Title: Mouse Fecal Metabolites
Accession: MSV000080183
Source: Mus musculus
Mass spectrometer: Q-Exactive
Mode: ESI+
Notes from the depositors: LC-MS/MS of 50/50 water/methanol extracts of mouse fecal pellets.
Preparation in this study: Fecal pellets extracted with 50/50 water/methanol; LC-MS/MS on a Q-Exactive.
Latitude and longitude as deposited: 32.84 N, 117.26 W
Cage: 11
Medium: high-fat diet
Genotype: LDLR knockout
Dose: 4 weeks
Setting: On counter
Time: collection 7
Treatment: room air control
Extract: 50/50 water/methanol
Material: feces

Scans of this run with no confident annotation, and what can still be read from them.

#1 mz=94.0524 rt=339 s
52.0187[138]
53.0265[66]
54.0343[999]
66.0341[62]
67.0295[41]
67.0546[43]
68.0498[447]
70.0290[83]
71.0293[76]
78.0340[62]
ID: Low-mass fragments fit 78.0340 C5H4N+, 66.0341 C4H4N+, 54.0343 C3H4N+, 52.0187 C3H2N+.

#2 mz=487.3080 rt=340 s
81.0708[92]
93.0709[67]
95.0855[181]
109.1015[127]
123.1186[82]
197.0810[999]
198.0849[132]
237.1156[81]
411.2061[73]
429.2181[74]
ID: Low-mass fragments fit 109.1015 C8H13+, 95.0855 C7H11+, 93.0709 C7H9+, 81.0708 C6H9+.

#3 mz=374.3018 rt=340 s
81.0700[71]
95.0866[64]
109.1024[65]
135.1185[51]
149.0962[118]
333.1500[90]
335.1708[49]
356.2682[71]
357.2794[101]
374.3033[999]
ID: Tentative composition C22H41NNaO2+. Another ion of the same compound would help confirm this.

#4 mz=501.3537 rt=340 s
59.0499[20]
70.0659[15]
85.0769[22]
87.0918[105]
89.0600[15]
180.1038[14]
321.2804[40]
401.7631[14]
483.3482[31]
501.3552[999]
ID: Low-mass fragments fit 89.0600 C4H9O2+, 87.0918 C4H11N2+, 85.0769 C4H9N2+, 70.0659 C4H8N+, 59.0499 C3H7O+.

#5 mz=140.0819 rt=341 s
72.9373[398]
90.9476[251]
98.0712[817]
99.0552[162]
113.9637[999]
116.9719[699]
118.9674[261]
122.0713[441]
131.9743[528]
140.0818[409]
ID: Ion C6H10N3O+, likely [M+H]+ of C6H9N3O; structure open. Some main peaks are unassigned, so the spectrum may be mixed.

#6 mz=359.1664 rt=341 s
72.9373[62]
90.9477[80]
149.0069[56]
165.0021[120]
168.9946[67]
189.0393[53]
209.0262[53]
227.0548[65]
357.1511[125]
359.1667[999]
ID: Probably not a sample metabolite as such: iron adduct ion, FeC17H34NOCl+. A better scan would help confirm this. (p = 0.79)

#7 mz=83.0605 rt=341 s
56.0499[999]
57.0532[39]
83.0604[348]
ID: Ion C4H7N2+, likely [M+H]+ of C4H6N2; structure open. (p = 0.95).
Ranked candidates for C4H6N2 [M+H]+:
- Fomepizole, Cc1cn[nH]c1, p=0.39
- 4-methylimidazole, Cc1cnc[nH]1, p=0.09
- none of these, p=0.52
Fragment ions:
- 56.0499 C3H6N+ (loss of HCN)
- 83.0604 C4H7N2+ precursor

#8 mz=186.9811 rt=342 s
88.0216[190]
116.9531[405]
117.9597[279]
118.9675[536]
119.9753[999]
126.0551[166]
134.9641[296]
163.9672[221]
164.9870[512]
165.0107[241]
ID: Likely inorganic or metal-containing ion. (p = 0.80)

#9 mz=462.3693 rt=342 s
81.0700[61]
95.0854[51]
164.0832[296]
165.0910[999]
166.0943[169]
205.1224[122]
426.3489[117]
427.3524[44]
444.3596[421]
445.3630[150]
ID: Losses from the precursor: H2O to 444.3596, 2 H2O to 426.3489. Formula candidates: C27H48N3O3+ 0.76; C25H53NO4P+ 0.23. If right, neutral C27H47N3O3, [M+H]+. Under C27H48N3O3+: main product ions: 444.3596 C27H46N3O2+, 426.3489 C27H44N3O+, 205.1224 C13H17O2+, 165.0910 C10H13O2+, 95.0854 C7H11+, 81.0700 C6H9+.

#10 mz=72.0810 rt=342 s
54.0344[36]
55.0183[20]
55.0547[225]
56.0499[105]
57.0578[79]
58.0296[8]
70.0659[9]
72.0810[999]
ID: Ion C4H10N+, likely [M+H]+ of C4H9N; structure open. (p = 0.91).
Ranked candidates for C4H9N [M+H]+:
- Pyrrolidine, C1CCNC1, p=0.26
- 3-Buten-1-amine, C=CCCN, p=0.08
- cyclopropyl(methanidyl)azanium, [CH2-][NH2+]C1CC1, p=0.03
- none of these, p=0.63
Fragment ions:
- 55.0547 C4H7+ (loss of NH3)
- 56.0499 C3H6N+ (loss of CH4)
- 72.0810 C4H10N+ precursor

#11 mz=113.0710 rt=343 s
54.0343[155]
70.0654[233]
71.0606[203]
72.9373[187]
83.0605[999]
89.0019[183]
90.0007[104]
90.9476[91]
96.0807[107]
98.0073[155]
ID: Ion C5H9N2O+, likely [M+H]+ of C5H8N2O; structure open. (p = 0.77).
Fragment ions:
- 54.0343 C3H4N+ (loss of C2H5NO)
- 70.0654 C4H8N+ (loss of HNCO)
- 71.0606 C3H7N2+ (loss of C2H2O)
- 83.0605 C4H7N2+ (loss of CH2O)

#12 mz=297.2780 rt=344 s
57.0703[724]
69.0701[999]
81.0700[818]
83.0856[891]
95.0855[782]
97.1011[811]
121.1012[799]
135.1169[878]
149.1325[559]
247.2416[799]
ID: A weak lead: FA 18:1 methyl ester, C19H36O2, [M+H]+. (p = 0.65).
Fragment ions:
- 57.0703 C4H9+
- 69.0701 C5H9+
- 81.0700 C6H9+
- 83.0856 C6H11+
- 95.0855 C7H11+
- 97.1011 C7H13+
- 121.1012 C9H13+
- 135.1169 C10H15+
- 149.1325 C11H17+
- 247.2416 C18H31+ (loss of CH6O2)

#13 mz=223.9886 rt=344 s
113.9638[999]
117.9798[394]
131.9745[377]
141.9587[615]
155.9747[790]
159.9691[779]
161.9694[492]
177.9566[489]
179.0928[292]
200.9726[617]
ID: Likely inorganic or metal-containing ion. (p = 0.80)

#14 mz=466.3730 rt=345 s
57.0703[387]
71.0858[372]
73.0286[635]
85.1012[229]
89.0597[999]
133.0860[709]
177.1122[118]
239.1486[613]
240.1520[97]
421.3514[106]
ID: Ion C24H52NO7+, likely [M+NH4]+ of C24H48O7; structure open. Likely class: Carboxylic acids and derivatives. A better scan would help confirm this. (p = 0.83).
Ranked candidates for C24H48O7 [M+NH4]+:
- CCCCCCCCCCCCCC(=O)OCCOCCOCCOCCOCCO, p=0.06
- CCCCCCCCCCCCCOCCOCCOCCOCCOCCOC=O (in silico), p=0.05
- CCCCCCCCCCCCOCCOCCOCCOCCOCCOC(C)=O, p=0.03
- none of these, p=0.86
Fragment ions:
- 57.0703 C4H9+
- 71.0858 C5H11+
- 73.0286 C3H5O2+
- 85.1012 C6H13+
- 239.1486 C10H23O6+
- 421.3514 C23H49O6+ (loss of CH3NO)

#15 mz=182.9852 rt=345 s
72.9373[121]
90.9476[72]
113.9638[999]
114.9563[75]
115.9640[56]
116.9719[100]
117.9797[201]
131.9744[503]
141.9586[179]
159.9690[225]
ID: Likely inorganic or metal-containing ion. (p = 0.80)

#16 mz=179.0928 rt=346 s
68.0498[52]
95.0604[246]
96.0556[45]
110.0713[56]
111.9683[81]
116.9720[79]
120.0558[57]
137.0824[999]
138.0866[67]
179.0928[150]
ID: Ion C8H11N4O+, likely [M+H]+ of C8H10N4O; structure open. (p = 0.84).
Fragment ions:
- 68.0498 C4H6N+
- 95.0604 C5H7N2+ (loss of C3H4N2O)
- 96.0556 C4H6N3+ (loss of C4H5NO)
- 110.0713 C5H8N3+ (loss of C3H3NO)
- 120.0558 C6H6N3+ (loss of C2H5NO)
- 137.0824 C6H9N4+ (loss of C2H2O)
- 179.0928 C8H11N4O+ precursor

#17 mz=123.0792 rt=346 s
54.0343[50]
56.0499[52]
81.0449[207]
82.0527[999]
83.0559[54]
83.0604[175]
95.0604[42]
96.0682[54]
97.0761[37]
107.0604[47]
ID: Low-mass fragments fit 83.0604 C4H7N2+, 81.0449 C4H5N2+, 56.0499 C3H6N+, 54.0343 C3H4N+.

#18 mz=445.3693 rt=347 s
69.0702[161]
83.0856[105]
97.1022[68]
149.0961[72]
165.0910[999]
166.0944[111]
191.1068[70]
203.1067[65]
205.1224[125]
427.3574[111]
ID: Ion C29H49O3+, likely [M+H]+ of C29H48O3; structure open. Likely class: Prenol lipids. (p = 0.85).
Ranked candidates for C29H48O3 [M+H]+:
- Cc1c(C)c2c(c(C)c1O)CC(=O)C(C)(CCCC(C)CCCC(C)CCCC(C)C)O2, p=0.17
- Cc1c(C)c2c(c(C)c1O)CCC(C)(CCCC(C)CCCC(C)CCCC1(C)CO1)O2 (in silico), p=0.06
- none of these, p=0.77
Fragment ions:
- 69.0702 C5H9+
- 83.0856 C6H11+
- 97.1022 C7H13+
- 149.0961 C10H13O+
- 165.0910 C10H13O2+
- 191.1068 C12H15O2+
- 203.1067 C13H15O2+
- 205.1224 C13H17O2+
- 427.3574 C29H47O2+ (loss of H2O)

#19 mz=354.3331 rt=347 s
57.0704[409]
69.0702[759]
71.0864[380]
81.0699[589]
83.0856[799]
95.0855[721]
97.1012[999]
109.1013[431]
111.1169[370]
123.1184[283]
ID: Tentative composition C22H44NO2+. (p = 0.79).
Fragment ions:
- 57.0704 C4H9+
- 69.0702 C5H9+
- 71.0864 C5H11+
- 81.0699 C6H9+
- 83.0856 C6H11+
- 95.0855 C7H11+
- 97.1012 C7H13+
- 109.1013 C8H13+
- 111.1169 C8H15+

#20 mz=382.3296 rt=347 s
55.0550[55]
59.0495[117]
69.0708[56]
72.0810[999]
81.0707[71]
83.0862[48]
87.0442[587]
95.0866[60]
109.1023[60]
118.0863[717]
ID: A weak lead: FA 18:1 amide of valine, C23H43NO3, [M+H]+. (p = 0.59).
Fragment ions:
- 55.0550 C4H7+
- 59.0495 C3H7O+
- 69.0708 C5H9+
- 72.0810 C4H10N+
- 81.0707 C6H9+
- 83.0862 C6H11+
- 87.0442 C4H7O2+
- 95.0866 C7H11+
- 109.1023 C8H13+
- 118.0863 C5H12NO2+

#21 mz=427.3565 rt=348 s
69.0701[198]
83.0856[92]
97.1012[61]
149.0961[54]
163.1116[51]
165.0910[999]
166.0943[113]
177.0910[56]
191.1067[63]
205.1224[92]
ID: Ion C29H47O2+, likely [M+H]+ of C29H46O2; structure open. Likely class: Prenol lipids. (p = 0.84).
Ranked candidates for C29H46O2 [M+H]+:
- CC(C)=CCCC(C)=CCCC(C)CCCC1(C)CCc2c(C)c(O)c(C)c(C)c2O1, p=0.49
- none of these, p=0.51
Fragment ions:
- 69.0701 C5H9+
- 83.0856 C6H11+
- 97.1012 C7H13+
- 149.0961 C10H13O+
- 163.1116 C11H15O+
- 165.0910 C10H13O2+
- 177.0910 C11H13O2+
- 191.1067 C12H15O2+
- 205.1224 C13H17O2+

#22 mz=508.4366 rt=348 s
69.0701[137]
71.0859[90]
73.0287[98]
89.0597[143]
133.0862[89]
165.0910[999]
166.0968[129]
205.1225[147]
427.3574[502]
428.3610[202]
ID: Tentative composition C31H58NO4+. (p = 0.58).
Fragment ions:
- 69.0701 C5H9+
- 71.0859 C5H11+
- 73.0287 C3H5O2+
- 165.0910 C10H13O2+
- 205.1225 C13H17O2+
- 427.3574 C29H47O2+ (loss of C2H11NO2)

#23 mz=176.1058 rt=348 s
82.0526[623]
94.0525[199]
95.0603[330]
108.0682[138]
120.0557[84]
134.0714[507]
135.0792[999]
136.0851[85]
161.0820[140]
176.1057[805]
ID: Tentative composition C11H14NO+. The call may need more than this one scan.

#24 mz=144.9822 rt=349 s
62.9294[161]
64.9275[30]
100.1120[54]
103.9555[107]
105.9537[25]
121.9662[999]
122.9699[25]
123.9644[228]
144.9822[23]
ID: Likely inorganic or metal-containing ion. (p = 0.80)

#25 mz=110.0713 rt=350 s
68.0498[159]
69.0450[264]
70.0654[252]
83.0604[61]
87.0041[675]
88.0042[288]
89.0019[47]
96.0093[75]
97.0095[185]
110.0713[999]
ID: Ion formula C5H8N3+; adduct and structure open. A better scan would help confirm this.

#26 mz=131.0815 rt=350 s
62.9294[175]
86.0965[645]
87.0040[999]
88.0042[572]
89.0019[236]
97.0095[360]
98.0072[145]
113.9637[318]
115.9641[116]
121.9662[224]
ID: Ion formula C5H11N2O2+; adduct and structure open. A better scan would help confirm this. Some main peaks are unassigned, so the spectrum may be mixed.

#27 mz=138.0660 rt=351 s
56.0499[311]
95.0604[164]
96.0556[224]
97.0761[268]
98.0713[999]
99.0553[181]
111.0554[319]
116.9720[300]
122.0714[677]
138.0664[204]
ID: Tentative composition C6H8N3O+. (p = 0.74).
Fragment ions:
- 56.0499 C3H6N+ (loss of C3H2N2O)
- 95.0604 C5H7N2+ (loss of HNCO)
- 96.0556 C4H6N3+ (loss of C2H2O)
- 99.0553 C4H7N2O+ (loss of C2HN)
- 111.0554 C5H7N2O+ (loss of HCN)
- 138.0664 C6H8N3O+ precursor

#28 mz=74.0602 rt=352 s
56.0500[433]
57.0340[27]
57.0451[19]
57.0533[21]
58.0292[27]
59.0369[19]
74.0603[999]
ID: Ion C3H8NO+, likely [M+H]+ of C3H7NO; structure open. (p = 0.90).
Ranked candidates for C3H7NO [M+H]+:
- Aminoacetone, CC(=O)CN, p=0.40
- none of these, p=0.60
Fragment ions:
- 56.0500 C3H6N+ (loss of H2O)
- 57.0340 C3H5O+ (loss of NH3)
- 58.0292 C2H4NO+ (loss of CH4)
- 74.0603 C3H8NO+ precursor

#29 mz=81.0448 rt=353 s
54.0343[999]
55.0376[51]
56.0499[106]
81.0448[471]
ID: Ion C4H5N2+, likely [M+H]+ of C4H4N2; structure open. (p = 0.90).
Ranked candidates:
- Pyrimidine, c1cncnc1 as [M+H]+, p=0.16
- 1H-imidazol-5-ylmethanol, OCc1cnc[nH]1 as [M+H-H2O]+, p=0.07
- Pyrazine, c1cnccn1 as [M+H]+, p=0.03
- none of these, p=0.74
Fragment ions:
- 54.0343 C3H4N+ (loss of HCN)
- 81.0448 C4H5N2+ precursor

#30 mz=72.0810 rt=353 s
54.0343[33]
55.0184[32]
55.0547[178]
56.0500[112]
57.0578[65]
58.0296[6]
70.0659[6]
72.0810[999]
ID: Ion C4H10N+, likely [M+H]+ of C4H9N; structure open. (p = 0.91).
Ranked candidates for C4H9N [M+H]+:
- Pyrrolidine, C1CCNC1, p=0.26
- 3-Buten-1-amine, C=CCCN, p=0.08
- cyclopropyl(methanidyl)azanium, [CH2-][NH2+]C1CC1, p=0.03
- none of these, p=0.63
Fragment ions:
- 55.0547 C4H7+ (loss of NH3)
- 56.0500 C3H6N+ (loss of CH4)
- 72.0810 C4H10N+ precursor

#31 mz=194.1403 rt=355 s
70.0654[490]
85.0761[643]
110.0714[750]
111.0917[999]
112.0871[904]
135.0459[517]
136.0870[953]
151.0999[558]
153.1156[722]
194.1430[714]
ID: Formula candidates: C9H16N5+ 0.82. If right, neutral C9H15N5, [M+H]+. Under C9H16N5+: peaks explained: 136.0870 C7H10N3+, 112.0871 C5H10N3+, 111.0917 C6H11N2+, 110.0714 C5H8N3+, 85.0761 C4H9N2+, 70.0654 C4H8N+.

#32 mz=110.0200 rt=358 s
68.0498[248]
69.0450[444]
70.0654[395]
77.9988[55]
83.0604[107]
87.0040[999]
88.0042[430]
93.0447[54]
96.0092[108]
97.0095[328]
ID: Unknown.

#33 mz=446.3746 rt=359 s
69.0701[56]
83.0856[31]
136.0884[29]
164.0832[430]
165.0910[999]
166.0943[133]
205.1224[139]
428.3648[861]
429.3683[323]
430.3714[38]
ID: Losses from the precursor: H2O to 428.3648. Formula candidates: C27H48N3O2+ 0.78. If right, neutral C27H47N3O2, [M+H]+. Under C27H48N3O2+: assigned ions: 428.3648 C27H46N3O+, 205.1224 C13H17O2+, 165.0910 C10H13O2+, 69.0701 C5H9+.

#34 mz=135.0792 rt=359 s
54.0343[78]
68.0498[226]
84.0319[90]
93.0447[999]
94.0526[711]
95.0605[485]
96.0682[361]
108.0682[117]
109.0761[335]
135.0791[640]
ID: Losses from the precursor: HCN to 108.0682. Low-mass fragments fit 95.0605 C5H7N2+, 93.0447 C5H5N2+, 68.0498 C4H6N+.
